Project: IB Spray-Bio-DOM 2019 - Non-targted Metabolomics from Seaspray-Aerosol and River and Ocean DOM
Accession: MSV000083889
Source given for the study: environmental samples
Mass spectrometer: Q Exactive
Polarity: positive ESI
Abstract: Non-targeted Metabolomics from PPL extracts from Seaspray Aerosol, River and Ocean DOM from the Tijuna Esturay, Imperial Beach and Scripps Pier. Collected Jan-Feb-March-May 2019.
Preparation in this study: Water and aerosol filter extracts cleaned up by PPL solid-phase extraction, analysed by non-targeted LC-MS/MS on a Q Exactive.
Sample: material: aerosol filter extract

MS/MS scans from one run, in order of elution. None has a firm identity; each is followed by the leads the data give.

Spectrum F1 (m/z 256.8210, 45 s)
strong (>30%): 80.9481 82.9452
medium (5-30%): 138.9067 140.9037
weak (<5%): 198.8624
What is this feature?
Likely inorganic or metal-containing ion. Confidence 0.80.

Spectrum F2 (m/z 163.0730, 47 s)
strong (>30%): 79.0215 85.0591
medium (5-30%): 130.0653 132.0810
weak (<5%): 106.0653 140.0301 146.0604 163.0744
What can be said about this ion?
No confident match or formula.

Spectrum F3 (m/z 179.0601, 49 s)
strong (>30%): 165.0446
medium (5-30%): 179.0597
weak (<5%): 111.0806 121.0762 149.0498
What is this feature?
Reads as calcium adduct ion (CaC6H11N4+). Confidence 0.51.

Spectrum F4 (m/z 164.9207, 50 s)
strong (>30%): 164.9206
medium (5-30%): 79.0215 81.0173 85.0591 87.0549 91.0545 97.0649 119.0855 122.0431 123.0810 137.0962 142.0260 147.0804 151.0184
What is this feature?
No annotation.

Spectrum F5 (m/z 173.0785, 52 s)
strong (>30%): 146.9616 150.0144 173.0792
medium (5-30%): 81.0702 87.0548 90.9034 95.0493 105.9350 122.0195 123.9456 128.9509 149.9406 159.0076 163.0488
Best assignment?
Tentative composition C6H14NaO4+. This scan alone may not settle the call. Much of the strong signal is not assigned to this ion.

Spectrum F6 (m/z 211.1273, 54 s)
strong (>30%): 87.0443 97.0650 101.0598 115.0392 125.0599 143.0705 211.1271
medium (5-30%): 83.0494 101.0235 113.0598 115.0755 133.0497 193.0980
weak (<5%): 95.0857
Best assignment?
No confident match or formula.

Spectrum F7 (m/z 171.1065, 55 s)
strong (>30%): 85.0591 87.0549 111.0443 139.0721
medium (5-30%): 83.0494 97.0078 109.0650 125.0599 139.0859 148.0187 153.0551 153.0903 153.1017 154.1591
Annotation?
Not annotated.

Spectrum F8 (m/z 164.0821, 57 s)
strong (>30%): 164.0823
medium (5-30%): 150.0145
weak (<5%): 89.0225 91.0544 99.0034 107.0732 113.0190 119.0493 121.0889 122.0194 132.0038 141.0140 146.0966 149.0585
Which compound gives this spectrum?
Tentative composition C8H10N3O+. Another ion of the same compound would help confirm this.
